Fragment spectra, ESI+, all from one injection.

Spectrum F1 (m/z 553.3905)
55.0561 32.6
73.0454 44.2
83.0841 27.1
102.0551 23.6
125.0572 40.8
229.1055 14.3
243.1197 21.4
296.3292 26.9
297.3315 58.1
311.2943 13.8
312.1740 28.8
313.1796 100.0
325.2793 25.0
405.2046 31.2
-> Best ion formula, uncertain: C30H58NaO5S+. This scan alone may not settle the call. RT 614 s.

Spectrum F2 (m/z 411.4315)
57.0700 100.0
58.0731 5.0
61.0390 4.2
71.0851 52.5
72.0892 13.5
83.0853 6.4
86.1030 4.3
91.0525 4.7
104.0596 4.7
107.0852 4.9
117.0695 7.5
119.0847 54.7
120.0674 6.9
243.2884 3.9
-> Ion C26H55N2O+, likely [M+H]+ of C26H54N2O; structure open. (p = 0.78). RT 612 s.
Peak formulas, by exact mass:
- 57.0700 C4H9+
- 71.0851 C5H11+
- 83.0853 C6H11+
- 107.0852 C8H11+
- 119.0847 C9H11+

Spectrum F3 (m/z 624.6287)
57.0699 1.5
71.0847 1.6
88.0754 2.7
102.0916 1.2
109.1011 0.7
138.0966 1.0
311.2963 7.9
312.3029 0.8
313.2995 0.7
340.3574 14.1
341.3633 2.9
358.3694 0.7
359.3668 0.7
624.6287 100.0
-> [M+H]+ of C40H81NO3; probably 2-[2-hydroxyethyl(octadecyl)amino]ethyl octadecanoate, CCCCCCCCCCCCCCCCCCN(CCO)CCOC(=O)CCCCCCCCCCCCCCCCC or a near isomer. Likely class: Fatty Acyls. (p = 0.70). RT 627 s.
Peak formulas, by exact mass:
- 57.0699 C4H9+
- 71.0847 C5H11+
- 88.0754 C4H10NO+
- 102.0916 C5H12NO+
- 109.1011 C8H13+
- 311.2963 C20H39O2+
- 340.3574 C22H46NO+
- 358.3694 C22H48NO2+
- 624.6287 precursor
Possible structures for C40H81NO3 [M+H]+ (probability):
- 2-[2-hydroxyethyl(octadecyl)amino]ethyl octadecanoate, CCCCCCCCCCCCCCCCCCN(CCO)CCOC(=O)CCCCCCCCCCCCCCCCC: 0.70
- something else: 0.30

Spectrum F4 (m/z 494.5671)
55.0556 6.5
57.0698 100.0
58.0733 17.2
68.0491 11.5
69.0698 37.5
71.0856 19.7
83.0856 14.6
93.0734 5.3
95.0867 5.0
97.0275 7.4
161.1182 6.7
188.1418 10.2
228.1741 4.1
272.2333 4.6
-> Best ion formula, uncertain: C34H72N+. (p = 0.70). RT 579 s.
Peak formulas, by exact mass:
- 57.0698 C4H9+
- 69.0698 C5H9+
- 71.0856 C5H11+
- 83.0856 C6H11+

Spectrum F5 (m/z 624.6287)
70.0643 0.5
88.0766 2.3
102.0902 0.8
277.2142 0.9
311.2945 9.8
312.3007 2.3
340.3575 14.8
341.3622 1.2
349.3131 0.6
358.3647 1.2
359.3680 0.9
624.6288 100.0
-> [M+H]+ of C40H81NO3; probably 2-[2-hydroxyethyl(octadecyl)amino]ethyl octadecanoate, CCCCCCCCCCCCCCCCCCN(CCO)CCOC(=O)CCCCCCCCCCCCCCCCC or a near isomer. Likely class: Fatty Acyls. (p = 0.70). RT 628 s.
Peak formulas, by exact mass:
- 88.0766 C4H10NO+
- 311.2945 C20H39O2+
- 340.3575 C22H46NO+
- 624.6288 precursor
Possible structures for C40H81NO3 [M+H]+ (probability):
- 2-[2-hydroxyethyl(octadecyl)amino]ethyl octadecanoate, CCCCCCCCCCCCCCCCCCN(CCO)CCOC(=O)CCCCCCCCCCCCCCCCC: 0.70
- something else: 0.30

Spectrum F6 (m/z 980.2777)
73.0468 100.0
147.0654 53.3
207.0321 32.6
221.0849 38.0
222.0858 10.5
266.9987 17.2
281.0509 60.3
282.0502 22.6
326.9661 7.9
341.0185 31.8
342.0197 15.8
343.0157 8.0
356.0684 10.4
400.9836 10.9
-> Likely siloxane background ion. (p = 0.95). RT 620 s.

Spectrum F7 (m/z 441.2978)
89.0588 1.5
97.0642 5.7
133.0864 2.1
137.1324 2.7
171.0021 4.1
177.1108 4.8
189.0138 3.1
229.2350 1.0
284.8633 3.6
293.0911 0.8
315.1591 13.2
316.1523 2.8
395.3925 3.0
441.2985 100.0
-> Ion C26H42NaO4+, likely [M+Na]+ of C26H42O4; structure open. RT 577 s.

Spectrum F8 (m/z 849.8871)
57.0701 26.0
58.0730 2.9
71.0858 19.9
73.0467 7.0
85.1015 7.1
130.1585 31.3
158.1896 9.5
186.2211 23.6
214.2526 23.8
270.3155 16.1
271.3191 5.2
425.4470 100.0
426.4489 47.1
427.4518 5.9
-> [2M+H]+ of C27H56N2O; a weak lead is 1-dodecyl-3-tetradecylurea, CCCCCCCCCCCCCCNC(=O)NCCCCCCCCCCCC or something close to it. This ion alone may not settle the call. (p = 0.55). RT 641 s.
Peak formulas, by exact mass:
- 57.0701 C4H9+
- 71.0858 C5H11+
- 85.1015 C6H13+
- 130.1585 C8H20N+
- 158.1896 C10H24N+
- 186.2211 C12H28N+
- 214.2526 C14H32N+
- 270.3155 C18H40N+
- 425.4470 C27H57N2O+

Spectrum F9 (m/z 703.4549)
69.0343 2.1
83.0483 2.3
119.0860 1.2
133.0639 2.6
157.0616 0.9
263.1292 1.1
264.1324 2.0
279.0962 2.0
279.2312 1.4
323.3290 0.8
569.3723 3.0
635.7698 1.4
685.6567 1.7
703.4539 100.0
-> Ion C42H64NaO7+, likely [M+Na]+ of C42H64O7; structure open. This scan alone may not settle the call. (p = 0.78). RT 633 s.
Peak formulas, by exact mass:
- 69.0343 C4H5O+
- 83.0483 C5H7O+
- 119.0860 C9H11+
- 133.0639 C9H9O+
- 157.0616 C9H10NaO+
- 263.1292 C15H19O4+
- 703.4539 precursor
Possible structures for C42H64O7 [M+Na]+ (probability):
- CCCCCCCCCCCCCCCCCC(=O)OCC(O)C1OC(c2ccc(C)c(C)c2)OC2COC(c3ccc(C)c(C)c3)OC21: 0.35
- something else: 0.65

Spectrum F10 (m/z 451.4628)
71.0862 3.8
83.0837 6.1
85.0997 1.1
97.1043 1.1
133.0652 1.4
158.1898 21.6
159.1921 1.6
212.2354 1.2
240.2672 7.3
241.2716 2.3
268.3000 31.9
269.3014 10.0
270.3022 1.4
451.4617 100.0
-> Ion C29H59N2O+, likely [M+H]+ of C29H58N2O; structure open. This scan alone may not settle the call. (p = 0.92). RT 643 s.
Peak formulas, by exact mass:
- 71.0862 C5H11+
- 158.1898 C10H24N+
- 268.3000 C18H38N+
- 451.4617 precursor
Possible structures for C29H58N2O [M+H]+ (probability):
- CCCCCCCCC=CCCCCCCCCNC(=O)NCCCCCCCCCC (in silico): 0.18
- something else: 0.82

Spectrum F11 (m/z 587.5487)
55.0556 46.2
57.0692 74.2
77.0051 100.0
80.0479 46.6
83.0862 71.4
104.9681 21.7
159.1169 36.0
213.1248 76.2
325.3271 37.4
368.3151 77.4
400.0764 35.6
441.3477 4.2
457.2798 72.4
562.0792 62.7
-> Best ion formula, uncertain: C36H72N2NaO2+. This ion alone may not settle the call. Some main peaks are unassigned, so the spectrum may be mixed. RT 606 s.

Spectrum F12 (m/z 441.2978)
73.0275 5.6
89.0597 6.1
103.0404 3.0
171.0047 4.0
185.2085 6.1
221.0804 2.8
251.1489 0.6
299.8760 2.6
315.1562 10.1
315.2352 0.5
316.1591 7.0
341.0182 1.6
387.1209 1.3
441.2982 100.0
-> Ion C26H42NaO4+, likely [M+Na]+ of C26H42O4; structure open. RT 572 s.

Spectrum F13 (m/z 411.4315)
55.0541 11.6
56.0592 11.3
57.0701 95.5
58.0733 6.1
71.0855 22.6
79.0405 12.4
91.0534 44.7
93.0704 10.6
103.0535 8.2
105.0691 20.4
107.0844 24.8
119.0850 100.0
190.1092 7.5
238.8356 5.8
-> Ion C26H55N2O+, likely [M+H]+ of C26H54N2O; structure open. This scan alone may not settle the call. (p = 0.74). RT 612 s.
Peak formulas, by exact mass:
- 55.0541 C4H7+
- 57.0701 C4H9+
- 71.0855 C5H11+
- 91.0534 C7H7+
- 93.0704 C7H9+
- 105.0691 C8H9+
- 119.0850 C9H11+

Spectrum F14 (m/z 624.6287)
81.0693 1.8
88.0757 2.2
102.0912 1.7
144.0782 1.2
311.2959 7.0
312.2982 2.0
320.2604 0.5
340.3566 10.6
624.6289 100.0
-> [M+H]+ of C40H81NO3; a weak lead is 2-[2-hydroxyethyl(octadecyl)amino]ethyl octadecanoate, CCCCCCCCCCCCCCCCCCN(CCO)CCOC(=O)CCCCCCCCCCCCCCCCC or something close to it. Likely class: Fatty Acyls. (p = 0.68). RT 626 s.
Peak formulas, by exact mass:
- 81.0693 C6H9+
- 88.0757 C4H10NO+
- 102.0912 C5H12NO+
- 311.2959 C20H39O2+
- 340.3566 C22H46NO+
- 624.6289 precursor
Possible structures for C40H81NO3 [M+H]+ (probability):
- 2-[2-hydroxyethyl(octadecyl)amino]ethyl octadecanoate, CCCCCCCCCCCCCCCCCCN(CCO)CCOC(=O)CCCCCCCCCCCCCCCCC: 0.68
- something else: 0.32

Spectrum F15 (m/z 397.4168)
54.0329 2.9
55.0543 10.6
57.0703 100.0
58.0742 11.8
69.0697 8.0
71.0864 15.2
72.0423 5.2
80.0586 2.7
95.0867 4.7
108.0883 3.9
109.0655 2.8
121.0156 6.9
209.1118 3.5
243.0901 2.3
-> Ion C25H53N2O+, likely [M+H]+ of C25H52N2O; structure open. (p = 0.77). RT 605 s.
Peak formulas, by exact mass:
- 55.0543 C4H7+
- 57.0703 C4H9+
- 69.0697 C5H9+
- 71.0864 C5H11+
Possible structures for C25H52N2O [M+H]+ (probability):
- 1,3-didodecylurea, CCCCCCCCCCCCNC(=O)NCCCCCCCCCCCC: 0.21
- something else: 0.79

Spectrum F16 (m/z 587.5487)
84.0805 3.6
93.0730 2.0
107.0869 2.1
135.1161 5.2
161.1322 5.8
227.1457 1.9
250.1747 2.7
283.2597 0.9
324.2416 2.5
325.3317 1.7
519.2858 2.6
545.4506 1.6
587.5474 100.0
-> Best ion formula, uncertain: C36H72N2NaO2+. This ion alone may not settle the call. RT 606 s.

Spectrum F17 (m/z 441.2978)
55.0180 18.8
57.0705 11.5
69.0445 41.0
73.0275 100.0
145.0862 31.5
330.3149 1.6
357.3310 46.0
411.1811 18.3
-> Ion formula C26H42NaO4+; adduct and structure open. Likely class: Benzene and substituted derivatives. This scan alone may not settle the call. (p = 0.92). RT 579 s.
Peak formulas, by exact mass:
- 55.0180 C3H3O+
- 57.0705 C4H9+
- 73.0275 C3H5O2+
- 145.0862 C7H13O3+
Possible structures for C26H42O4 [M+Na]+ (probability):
- Diisononyl phthalate, CC(C)CCCCCCOC(=O)c1ccccc1C(=O)OCCCCCCC(C)C: 0.30
- Bis(3,5,5-trimethylhexyl) phthalate, CC(CCOC(=O)c1ccccc1C(=O)OCCC(C)CC(C)(C)C)CC(C)(C)C: 0.06
- Di(2,6-dimethyl-4-heptyl) phthalate, CC(C)CC(CC(C)C)OC(=O)c1ccccc1C(=O)OC(CC(C)C)CC(C)C: 0.04
- bis(2,5-dimethylheptyl) benzene-1,2-dicarboxylate, CCC(C)CCC(C)COC(=O)c1ccccc1C(=O)OCC(C)CCC(C)CC: 0.03
- something else: 0.57

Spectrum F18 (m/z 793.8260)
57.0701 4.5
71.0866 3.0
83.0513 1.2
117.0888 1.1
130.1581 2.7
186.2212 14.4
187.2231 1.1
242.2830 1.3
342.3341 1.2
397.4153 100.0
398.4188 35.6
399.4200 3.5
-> Best ion formula, uncertain: C50H105N4O2+. (p = 0.79). RT 592 s.
Peak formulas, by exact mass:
- 57.0701 C4H9+
- 186.2212 C12H28N+
- 397.4153 C25H53N2O+

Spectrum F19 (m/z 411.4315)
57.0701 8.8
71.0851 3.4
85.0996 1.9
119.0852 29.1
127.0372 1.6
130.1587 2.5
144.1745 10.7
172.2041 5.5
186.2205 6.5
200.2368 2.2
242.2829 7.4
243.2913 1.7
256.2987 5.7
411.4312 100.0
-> Best ion formula, uncertain: C26H55N2O+. (p = 0.81). RT 612 s.
Peak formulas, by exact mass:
- 57.0701 C4H9+
- 71.0851 C5H11+
- 119.0852 C9H11+
- 130.1587 C8H20N+
- 144.1745 C9H22N+
- 200.2368 C13H30N+
- 256.2987 C17H38N+
- 411.4312 precursor

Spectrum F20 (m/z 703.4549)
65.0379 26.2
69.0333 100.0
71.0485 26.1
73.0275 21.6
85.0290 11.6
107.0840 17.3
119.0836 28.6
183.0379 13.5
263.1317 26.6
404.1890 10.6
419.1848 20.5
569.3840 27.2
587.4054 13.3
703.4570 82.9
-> Ion C42H64NaO7+, likely [M+Na]+ of C42H64O7; structure open. This scan alone may not settle the call. (p = 0.78). RT 631 s.
Peak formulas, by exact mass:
- 65.0379 C5H5+
- 69.0333 C4H5O+
- 71.0485 C4H7O+
- 73.0275 C3H5O2+
- 85.0290 C4H5O2+
- 419.1848 C24H28NaO5+
- 587.4054 C37H56NaO4+
- 703.4570 precursor
Possible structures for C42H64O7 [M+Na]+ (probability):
- CCCCCCCCCCCCCCCCCC(=O)OCC(O)C1OC(c2ccc(C)c(C)c2)OC2COC(c3ccc(C)c(C)c3)OC21: 0.35
- something else: 0.65

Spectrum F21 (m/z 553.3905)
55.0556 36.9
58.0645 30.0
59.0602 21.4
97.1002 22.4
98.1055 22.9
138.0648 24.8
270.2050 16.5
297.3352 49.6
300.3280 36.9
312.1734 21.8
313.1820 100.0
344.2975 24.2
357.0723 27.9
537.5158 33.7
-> Best ion formula, uncertain: C30H58NaO5S+. This scan alone may not settle the call. RT 616 s.

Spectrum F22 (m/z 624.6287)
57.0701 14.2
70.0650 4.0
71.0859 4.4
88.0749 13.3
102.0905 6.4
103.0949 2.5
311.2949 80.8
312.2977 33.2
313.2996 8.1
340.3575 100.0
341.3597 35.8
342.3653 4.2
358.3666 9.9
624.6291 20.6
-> [M+H]+ of C40H81NO3; probably 2-[2-hydroxyethyl(octadecyl)amino]ethyl octadecanoate, CCCCCCCCCCCCCCCCCCN(CCO)CCOC(=O)CCCCCCCCCCCCCCCCC or a near isomer. Likely class: Fatty Acyls. (p = 0.71). RT 629 s.
Peak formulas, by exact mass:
- 57.0701 C4H9+
- 71.0859 C5H11+
- 88.0749 C4H10NO+
- 102.0905 C5H12NO+
- 311.2949 C20H39O2+
- 340.3575 C22H46NO+
- 358.3666 C22H48NO2+
- 624.6291 precursor
Possible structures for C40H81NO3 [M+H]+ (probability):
- 2-[2-hydroxyethyl(octadecyl)amino]ethyl octadecanoate, CCCCCCCCCCCCCCCCCCN(CCO)CCOC(=O)CCCCCCCCCCCCCCCCC: 0.71
- something else: 0.29

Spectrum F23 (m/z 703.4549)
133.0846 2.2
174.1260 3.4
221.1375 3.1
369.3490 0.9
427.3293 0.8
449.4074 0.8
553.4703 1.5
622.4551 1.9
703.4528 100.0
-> Ion C42H64NaO7+, likely [M+Na]+ of C42H64O7; structure open. This scan alone may not settle the call. (p = 0.73). RT 623 s.
Possible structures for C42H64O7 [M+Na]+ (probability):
- CCCCCCCCCCCCCCCCCC(=O)OCC(O)C1OC(c2ccc(C)c(C)c2)OC2COC(c3ccc(C)c(C)c3)OC21: 0.35
- something else: 0.65

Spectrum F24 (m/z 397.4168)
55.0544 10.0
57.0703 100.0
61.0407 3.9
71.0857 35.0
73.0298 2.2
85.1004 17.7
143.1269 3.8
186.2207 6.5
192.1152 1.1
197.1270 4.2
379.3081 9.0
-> Ion C25H53N2O+, likely [M+H]+ of C25H52N2O; structure open. (p = 0.79). RT 607 s.
Peak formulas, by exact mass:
- 55.0544 C4H7+
- 57.0703 C4H9+
- 71.0857 C5H11+
- 85.1004 C6H13+
Possible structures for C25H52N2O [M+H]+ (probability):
- 1,3-didodecylurea, CCCCCCCCCCCCNC(=O)NCCCCCCCCCCCC: 0.21
- something else: 0.79

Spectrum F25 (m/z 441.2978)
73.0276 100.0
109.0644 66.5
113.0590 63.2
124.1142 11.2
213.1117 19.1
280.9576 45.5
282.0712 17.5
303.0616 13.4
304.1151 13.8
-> Best ion formula, uncertain: C26H42NaO4+. Likely class: Benzene and substituted derivatives. This scan alone may not settle the call. (p = 0.70). RT 576 s.
Peak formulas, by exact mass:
- 73.0276 C3H5O2+
- 109.0644 C7H9O+
- 113.0590 C6H9O2+
- 213.1117 C11H17O4+
Possible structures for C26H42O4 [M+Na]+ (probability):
- Diisononyl phthalate, CC(C)CCCCCCOC(=O)c1ccccc1C(=O)OCCCCCCC(C)C: 0.28
- something else: 0.72

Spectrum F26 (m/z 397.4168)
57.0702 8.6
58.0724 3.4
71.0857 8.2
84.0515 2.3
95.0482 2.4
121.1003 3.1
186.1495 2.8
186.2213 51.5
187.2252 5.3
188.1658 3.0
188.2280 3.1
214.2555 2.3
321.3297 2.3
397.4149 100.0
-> Ion C25H53N2O+, likely [M+H]+ of C25H52N2O; structure open. This scan alone may not settle the call. (p = 0.75). RT 607 s.
Peak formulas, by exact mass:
- 57.0702 C4H9+
- 71.0857 C5H11+
- 121.1003 C9H13+
- 186.2213 C12H28N+
- 397.4149 precursor
Possible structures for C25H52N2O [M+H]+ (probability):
- 1,3-didodecylurea, CCCCCCCCCCCCNC(=O)NCCCCCCCCCCCC: 0.15
- something else: 0.85

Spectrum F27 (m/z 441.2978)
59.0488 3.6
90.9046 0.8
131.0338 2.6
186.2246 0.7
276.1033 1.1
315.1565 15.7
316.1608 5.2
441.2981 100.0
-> Ion C26H42NaO4+, likely [M+Na]+ of C26H42O4; structure open. Likely class: Benzene and substituted derivatives. (p = 0.81). RT 579 s.
Peak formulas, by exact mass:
- 59.0488 C3H7O+
- 131.0338 C5H7O4+
- 315.1565 C17H24NaO4+
- 441.2981 precursor
Possible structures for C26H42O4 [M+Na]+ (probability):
- Diisononyl phthalate, CC(C)CCCCCCOC(=O)c1ccccc1C(=O)OCCCCCCC(C)C: 0.29
- bis(2-ethylheptyl) benzene-1,2-dicarboxylate, CCCCCC(CC)COC(=O)c1ccccc1C(=O)OCC(CC)CCCCC: 0.08
- bis(2,5-dimethylheptyl) benzene-1,2-dicarboxylate, CCC(C)CCC(C)COC(=O)c1ccccc1C(=O)OCC(C)CCC(C)CC: 0.06
- bis(2-methyloctyl) benzene-1,2-dicarboxylate, CCCCCCC(C)COC(=O)c1ccccc1C(=O)OCC(C)CCCCCC: 0.04
- bis(4-methyloctyl) benzene-1,2-dicarboxylate, CCCCC(C)CCCOC(=O)c1ccccc1C(=O)OCCCC(C)CCCC: 0.03
- something else: 0.50

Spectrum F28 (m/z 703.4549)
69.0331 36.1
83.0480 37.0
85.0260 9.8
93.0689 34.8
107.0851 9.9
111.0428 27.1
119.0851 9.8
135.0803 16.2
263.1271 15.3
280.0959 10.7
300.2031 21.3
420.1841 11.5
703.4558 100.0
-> Best ion formula, uncertain: C42H64NaO7+. This scan alone may not settle the call. RT 634 s.

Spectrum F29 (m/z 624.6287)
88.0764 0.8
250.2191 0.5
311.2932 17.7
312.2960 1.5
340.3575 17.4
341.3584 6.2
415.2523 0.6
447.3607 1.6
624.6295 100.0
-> [M+H]+ of C40H81NO3; a weak lead is 2-[2-hydroxyethyl(octadecyl)amino]ethyl octadecanoate, CCCCCCCCCCCCCCCCCCN(CCO)CCOC(=O)CCCCCCCCCCCCCCCCC or something close to it. Likely class: Fatty Acyls. (p = 0.70). RT 645 s.
Peak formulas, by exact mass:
- 88.0764 C4H10NO+
- 311.2932 C20H39O2+
- 340.3575 C22H46NO+
- 624.6295 precursor
Possible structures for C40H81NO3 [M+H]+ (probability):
- 2-[2-hydroxyethyl(octadecyl)amino]ethyl octadecanoate, CCCCCCCCCCCCCCCCCCN(CCO)CCOC(=O)CCCCCCCCCCCCCCCCC: 0.70
- something else: 0.30

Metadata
Species: Tunicata
Mass spectrometer: 6545 Q-TOF LC/MS
Preparation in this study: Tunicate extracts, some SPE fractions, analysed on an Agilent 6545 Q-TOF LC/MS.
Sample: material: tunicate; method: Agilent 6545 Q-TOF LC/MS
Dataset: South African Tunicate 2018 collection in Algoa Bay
